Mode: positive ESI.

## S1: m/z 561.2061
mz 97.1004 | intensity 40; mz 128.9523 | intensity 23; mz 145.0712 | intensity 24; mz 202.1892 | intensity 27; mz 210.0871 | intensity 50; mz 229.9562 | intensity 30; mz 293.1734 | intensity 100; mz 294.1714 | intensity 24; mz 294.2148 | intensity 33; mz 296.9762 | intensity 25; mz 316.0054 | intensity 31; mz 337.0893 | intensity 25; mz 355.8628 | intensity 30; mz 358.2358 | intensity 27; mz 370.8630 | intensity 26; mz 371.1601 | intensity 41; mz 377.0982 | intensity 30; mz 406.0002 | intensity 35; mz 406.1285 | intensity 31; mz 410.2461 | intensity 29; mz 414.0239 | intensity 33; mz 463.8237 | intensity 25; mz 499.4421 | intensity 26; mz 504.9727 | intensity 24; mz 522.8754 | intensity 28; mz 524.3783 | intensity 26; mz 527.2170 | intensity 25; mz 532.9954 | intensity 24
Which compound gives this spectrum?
Precursor loses H2S to 527.2170. Low-mass fragments fit 97.1004 C7H13+. Ranked ion formulas (unconfirmed): C23H37N4O8S2+ (63% of fragment height). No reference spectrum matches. Retention time: 6.5 min.

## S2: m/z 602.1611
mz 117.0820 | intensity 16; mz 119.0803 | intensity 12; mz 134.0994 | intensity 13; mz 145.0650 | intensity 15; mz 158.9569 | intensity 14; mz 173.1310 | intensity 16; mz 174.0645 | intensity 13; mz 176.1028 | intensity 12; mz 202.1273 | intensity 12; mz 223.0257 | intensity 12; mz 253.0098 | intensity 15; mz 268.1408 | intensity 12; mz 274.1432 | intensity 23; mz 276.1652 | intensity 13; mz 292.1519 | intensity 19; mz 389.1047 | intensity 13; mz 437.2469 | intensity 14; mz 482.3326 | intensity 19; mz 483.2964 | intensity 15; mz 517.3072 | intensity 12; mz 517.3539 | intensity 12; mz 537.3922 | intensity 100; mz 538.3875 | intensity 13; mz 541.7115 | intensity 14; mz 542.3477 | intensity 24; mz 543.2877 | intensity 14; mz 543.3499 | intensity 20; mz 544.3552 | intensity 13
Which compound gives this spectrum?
Low-mass fragments fit 119.0803 C4H11N2O2+. No confident formula. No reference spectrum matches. Retention time: 7.4 min.

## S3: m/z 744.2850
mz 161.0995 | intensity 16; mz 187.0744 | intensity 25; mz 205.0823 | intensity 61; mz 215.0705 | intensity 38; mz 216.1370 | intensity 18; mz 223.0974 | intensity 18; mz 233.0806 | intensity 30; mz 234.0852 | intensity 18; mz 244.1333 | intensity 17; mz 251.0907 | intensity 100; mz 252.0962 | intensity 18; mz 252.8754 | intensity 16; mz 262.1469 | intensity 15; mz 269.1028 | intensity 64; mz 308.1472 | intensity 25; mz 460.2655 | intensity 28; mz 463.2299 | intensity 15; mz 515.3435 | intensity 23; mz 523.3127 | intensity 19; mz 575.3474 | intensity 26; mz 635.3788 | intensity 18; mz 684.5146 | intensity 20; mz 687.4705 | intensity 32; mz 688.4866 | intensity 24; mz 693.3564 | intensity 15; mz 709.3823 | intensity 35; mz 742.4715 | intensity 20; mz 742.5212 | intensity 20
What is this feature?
No confident formula. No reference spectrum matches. Retention time: 8.3 min.

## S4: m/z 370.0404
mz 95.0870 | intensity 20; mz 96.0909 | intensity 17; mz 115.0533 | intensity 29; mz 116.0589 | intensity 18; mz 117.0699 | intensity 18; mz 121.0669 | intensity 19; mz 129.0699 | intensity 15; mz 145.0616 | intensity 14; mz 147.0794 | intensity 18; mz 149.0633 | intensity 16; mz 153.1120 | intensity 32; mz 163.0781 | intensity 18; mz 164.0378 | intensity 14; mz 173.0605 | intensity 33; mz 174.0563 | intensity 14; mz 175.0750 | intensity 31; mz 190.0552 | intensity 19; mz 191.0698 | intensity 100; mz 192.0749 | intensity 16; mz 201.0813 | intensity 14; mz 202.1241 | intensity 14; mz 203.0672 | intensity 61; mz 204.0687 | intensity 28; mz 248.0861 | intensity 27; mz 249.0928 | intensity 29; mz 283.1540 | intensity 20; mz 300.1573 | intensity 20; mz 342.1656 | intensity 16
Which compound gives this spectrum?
Low-mass fragments fit 95.0870 C7H11+. Ranked ion formulas (unconfirmed): C18H13ClN3O2S+ (82% of fragment height). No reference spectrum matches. Retention time: 4.4 min.

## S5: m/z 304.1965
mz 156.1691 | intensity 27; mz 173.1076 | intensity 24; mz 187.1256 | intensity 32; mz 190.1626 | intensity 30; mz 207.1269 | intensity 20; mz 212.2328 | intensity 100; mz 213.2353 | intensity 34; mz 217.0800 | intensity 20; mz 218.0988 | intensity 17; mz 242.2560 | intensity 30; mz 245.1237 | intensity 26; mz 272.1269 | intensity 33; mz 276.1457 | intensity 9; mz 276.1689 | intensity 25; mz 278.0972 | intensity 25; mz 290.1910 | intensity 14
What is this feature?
Precursor loses C2H4 to 276.1689, C3H9N to 245.1237. No confident formula. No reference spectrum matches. Retention time: 9.0 min.

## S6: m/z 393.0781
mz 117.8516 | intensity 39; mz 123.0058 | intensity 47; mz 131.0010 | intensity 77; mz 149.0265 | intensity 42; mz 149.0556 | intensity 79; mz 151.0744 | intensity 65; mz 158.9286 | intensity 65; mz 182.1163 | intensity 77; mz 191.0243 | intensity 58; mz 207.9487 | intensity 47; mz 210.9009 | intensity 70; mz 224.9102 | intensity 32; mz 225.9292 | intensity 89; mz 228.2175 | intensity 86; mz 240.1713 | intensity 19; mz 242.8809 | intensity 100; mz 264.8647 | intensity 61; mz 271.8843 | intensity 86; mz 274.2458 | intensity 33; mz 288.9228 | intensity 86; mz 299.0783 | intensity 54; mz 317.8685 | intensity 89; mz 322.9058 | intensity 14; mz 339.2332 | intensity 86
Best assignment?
Tentative composition C20H14ClN4O3+. This scan alone may not settle the call. Some main peaks are unassigned, so the spectrum may be mixed. Retention time: 3.3 min.

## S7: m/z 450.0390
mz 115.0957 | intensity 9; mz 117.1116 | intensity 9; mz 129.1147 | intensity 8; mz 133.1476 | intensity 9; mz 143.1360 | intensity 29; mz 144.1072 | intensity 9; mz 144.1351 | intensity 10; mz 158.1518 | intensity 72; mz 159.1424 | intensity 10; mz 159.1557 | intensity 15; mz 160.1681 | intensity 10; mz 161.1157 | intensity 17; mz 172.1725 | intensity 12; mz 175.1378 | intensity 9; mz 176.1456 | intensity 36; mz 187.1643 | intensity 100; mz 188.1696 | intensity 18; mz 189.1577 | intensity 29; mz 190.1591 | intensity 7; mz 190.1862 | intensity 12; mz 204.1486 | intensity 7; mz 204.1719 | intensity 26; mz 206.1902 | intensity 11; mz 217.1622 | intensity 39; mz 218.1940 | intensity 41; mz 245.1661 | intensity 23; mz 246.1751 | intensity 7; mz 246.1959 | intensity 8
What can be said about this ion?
Low-mass fragments fit 160.1681 C9H22NO+. No confident formula. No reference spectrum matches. Retention time: 5.1 min.

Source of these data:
MS platform: maXis
Preparation in this study: Compounds diluted from 10 mM DMSO stock to 10 µM in methanol; Kinetex C18 column, 7 min water-acetonitrile gradient with 0.1% formic acid; maXis qTOF, positive ESI, data-dependent MS/MS.
Study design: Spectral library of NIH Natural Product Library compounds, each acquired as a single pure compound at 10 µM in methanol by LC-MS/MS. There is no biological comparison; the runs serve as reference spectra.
Run details: method: Bruker maXis qTOF, positive ESI, C18 reversed phase LC-MS/MS; material: natural product library compound MLS001140583; run type: standard
Data set: NIH Natural Products Library
Repository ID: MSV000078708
